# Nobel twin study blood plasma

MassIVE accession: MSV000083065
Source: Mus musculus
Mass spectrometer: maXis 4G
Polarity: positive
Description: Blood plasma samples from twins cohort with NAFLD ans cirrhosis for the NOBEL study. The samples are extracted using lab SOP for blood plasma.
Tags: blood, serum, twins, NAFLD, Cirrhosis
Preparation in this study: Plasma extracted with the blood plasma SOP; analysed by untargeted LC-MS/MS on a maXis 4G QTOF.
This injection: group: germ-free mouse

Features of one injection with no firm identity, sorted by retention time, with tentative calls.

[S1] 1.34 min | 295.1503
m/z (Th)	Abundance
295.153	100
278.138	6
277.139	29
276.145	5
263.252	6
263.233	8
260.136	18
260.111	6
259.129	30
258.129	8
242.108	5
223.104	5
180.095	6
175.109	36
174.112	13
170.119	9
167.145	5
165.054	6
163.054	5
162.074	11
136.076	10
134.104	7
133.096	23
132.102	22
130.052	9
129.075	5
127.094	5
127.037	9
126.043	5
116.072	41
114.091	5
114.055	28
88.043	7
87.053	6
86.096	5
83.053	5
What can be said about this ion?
Candidate ion formulas, none certain: C11H23N2O7+ 0.64. Top candidate: [M+H]+ of C11H22N2O7. If C11H23N2O7+: assigned ions: 277.139 C11H21N2O6+, 259.129 C11H19N2O5+, 175.109 C7H15N2O3+, 174.112 C8H16NO3+, 170.119 C9H16NO2+, 136.076 C8H10NO+, 132.102 C6H14NO2+, 130.052 C5H8NO3+, 116.072 C5H10NO2+, 114.055 C5H8NO2+. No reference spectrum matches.

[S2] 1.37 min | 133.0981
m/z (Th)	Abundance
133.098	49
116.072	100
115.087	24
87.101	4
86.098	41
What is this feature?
C5H13N2O2+; most likely C5H12N2O2 as [M+H]+. No structure assigned.
Assigned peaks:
  115.087 C5H11N2O+
  116.072 C5H10NO2+
  133.098 C5H13N2O2+ (precursor)

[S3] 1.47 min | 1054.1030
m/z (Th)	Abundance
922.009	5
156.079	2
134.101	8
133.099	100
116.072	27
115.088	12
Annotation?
By mass alone: 116.072 C5H10NO2+, 115.088 C5H11N2O+. Formula: undetermined. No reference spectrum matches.

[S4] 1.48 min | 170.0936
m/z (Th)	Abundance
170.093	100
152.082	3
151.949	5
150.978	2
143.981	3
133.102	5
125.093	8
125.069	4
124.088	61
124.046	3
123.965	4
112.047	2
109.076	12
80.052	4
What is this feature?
Precursor loses CH2O2 to 124.088. By mass alone: 133.102 C10H13+, 109.076 C6H9N2+. Formula: undetermined. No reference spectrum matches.

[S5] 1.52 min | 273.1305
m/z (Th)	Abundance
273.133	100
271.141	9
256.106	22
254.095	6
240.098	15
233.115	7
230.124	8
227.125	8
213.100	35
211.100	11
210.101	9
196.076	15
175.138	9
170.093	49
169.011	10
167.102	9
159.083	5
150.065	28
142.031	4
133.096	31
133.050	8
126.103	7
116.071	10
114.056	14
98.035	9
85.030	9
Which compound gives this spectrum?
[M+NH4]+ of C9H13N5O4; best candidate, uncertain: 7,8-Dihydroneopterin, N=c1nc(O)c2c([nH]1)NCC(C(O)C(O)CO)=N2.
Assigned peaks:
  98.035 C3H4N3O+
  114.056 C5H8NO2+
  116.071 C5H10NO2+
  126.103 C6H12N3+
  133.050 C5H9O4+
  170.093 C7H12N3O2+
  213.100 C8H13N4O3+
  227.125 C8H15N6O2+
  240.098 C8H12N6O3+•
  256.106 C9H14N5O4+
  273.133 C9H17N6O4+ (precursor)
Structure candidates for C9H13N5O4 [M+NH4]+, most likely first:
  0.56 7,8-Dihydroneopterin, N=c1nc(O)c2c([nH]1)NCC(C(O)C(O)CO)=N2
  0.44 something else

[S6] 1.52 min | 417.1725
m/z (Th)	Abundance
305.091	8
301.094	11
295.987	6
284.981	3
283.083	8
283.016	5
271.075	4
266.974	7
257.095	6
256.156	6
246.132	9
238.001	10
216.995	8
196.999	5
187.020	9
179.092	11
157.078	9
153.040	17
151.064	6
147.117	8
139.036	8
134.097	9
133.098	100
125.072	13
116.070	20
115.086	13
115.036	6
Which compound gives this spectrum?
By mass alone: 134.097 C9H12N+, 125.072 C6H9N2O+. Formula: undetermined. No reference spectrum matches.

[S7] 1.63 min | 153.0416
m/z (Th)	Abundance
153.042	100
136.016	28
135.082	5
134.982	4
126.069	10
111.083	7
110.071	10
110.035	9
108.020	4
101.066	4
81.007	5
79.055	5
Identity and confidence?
Best ion formula, uncertain: C5H5N4O2+. This scan alone may not settle the call.

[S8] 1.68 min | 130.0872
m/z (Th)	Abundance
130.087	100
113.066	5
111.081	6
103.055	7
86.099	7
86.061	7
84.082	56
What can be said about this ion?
Precursor loses CO2 to 86.099, CH2O2 to 84.082. By mass alone: 86.061 C4H8NO+. Formula: undetermined. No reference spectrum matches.

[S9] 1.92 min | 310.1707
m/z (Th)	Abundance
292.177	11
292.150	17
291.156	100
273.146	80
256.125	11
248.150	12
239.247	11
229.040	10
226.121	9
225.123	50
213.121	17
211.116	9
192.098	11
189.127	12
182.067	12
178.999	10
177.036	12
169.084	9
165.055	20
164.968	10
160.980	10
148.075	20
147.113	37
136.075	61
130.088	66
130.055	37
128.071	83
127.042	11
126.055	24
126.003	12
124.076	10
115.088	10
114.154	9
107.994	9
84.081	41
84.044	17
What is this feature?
By mass alone: 115.088 C5H11N2O+, 84.081 C5H10N+, 84.044 C4H6NO+. Possible markers: 84.081 (lysine or pipecolate immonium), 84.044 (glutamate or glutamine fragment). Formula: undetermined. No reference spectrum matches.

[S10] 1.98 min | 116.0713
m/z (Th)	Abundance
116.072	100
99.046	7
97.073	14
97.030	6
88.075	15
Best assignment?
Best ion formula, uncertain: C5H10NO2+. Possibly formed in the source.

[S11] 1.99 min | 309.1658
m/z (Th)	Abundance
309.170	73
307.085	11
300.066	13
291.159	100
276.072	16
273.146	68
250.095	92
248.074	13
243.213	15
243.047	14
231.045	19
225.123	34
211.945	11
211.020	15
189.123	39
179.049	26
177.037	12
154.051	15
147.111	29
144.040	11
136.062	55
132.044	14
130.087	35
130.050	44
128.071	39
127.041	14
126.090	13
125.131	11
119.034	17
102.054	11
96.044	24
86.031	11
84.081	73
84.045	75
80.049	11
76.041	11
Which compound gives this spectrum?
Precursor loses 2 H2O to 273.146. By mass alone: 130.087 C6H12NO2+, 130.050 C5H8NO3+, 128.071 C6H10NO2+, 84.081 C5H10N+, 84.045 C4H6NO+, 80.049 C5H6N+. Possible markers: 84.081 (lysine or pipecolate immonium), 84.045 (glutamate or glutamine fragment). Formula: undetermined. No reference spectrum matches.

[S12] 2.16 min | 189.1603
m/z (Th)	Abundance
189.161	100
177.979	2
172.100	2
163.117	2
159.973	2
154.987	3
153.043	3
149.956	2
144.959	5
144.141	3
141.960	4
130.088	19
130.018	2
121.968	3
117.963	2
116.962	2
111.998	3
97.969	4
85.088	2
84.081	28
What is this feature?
Best ion formula, uncertain: C9H21N2O2+. This scan alone may not settle the call.
Assigned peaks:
  84.081 C5H10N+
  130.088 C6H12NO2+
  189.161 C9H21N2O2+ (precursor)

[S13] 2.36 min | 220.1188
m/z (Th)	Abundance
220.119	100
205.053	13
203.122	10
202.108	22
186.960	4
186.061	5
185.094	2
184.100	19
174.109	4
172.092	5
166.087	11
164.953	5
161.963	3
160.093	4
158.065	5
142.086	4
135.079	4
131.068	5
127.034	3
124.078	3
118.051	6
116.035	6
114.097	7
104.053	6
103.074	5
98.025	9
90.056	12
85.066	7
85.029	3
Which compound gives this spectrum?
[M+H]+ of C9H17NO5; best candidate, uncertain: pantothenic acid, CC(C)(CO)C(O)C(=O)NCCC(=O)O.

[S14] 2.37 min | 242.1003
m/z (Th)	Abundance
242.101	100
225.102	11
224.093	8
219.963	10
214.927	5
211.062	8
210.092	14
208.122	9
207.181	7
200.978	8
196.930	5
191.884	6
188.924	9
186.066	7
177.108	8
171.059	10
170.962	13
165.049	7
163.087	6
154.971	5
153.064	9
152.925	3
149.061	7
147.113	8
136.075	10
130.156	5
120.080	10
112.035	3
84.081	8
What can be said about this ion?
Composition C9H17NNaO5+; not identified further. Another ion of the same compound would help confirm this.

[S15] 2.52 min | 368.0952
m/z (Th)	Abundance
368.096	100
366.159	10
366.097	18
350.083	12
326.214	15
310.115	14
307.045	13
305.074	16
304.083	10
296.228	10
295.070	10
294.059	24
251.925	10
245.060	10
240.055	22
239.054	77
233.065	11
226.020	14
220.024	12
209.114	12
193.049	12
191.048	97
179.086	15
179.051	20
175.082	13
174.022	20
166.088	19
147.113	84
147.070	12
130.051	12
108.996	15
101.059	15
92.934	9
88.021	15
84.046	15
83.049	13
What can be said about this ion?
Precursor loses C5H7NO3 to 239.054. By mass alone: 147.113 C6H15N2O2+, 130.051 C5H8NO3+, 84.046 C4H6NO+. Possible markers: 84.046 (glutamate or glutamine fragment). Candidate ion formulas, none certain: C16H17F2N3O3P+ 0.38. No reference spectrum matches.

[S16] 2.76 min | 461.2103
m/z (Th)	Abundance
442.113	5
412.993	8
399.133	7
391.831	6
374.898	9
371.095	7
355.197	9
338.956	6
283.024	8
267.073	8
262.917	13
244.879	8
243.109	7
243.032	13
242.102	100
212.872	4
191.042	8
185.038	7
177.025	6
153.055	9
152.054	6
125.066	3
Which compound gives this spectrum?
[2M+Na]+ of C9H17NO5, probably pantothenic acid, CC(C)(CO)C(O)C(=O)NCCC(=O)O. Class: Organooxygen compounds. Another ion of the same compound would help confirm this.
Assigned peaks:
  153.055 C8H9O3+
  242.102 C9H17NNaO5+
  243.109 C8H19O8+
  267.073 C9H15O9+
  355.197 C15H31O9+
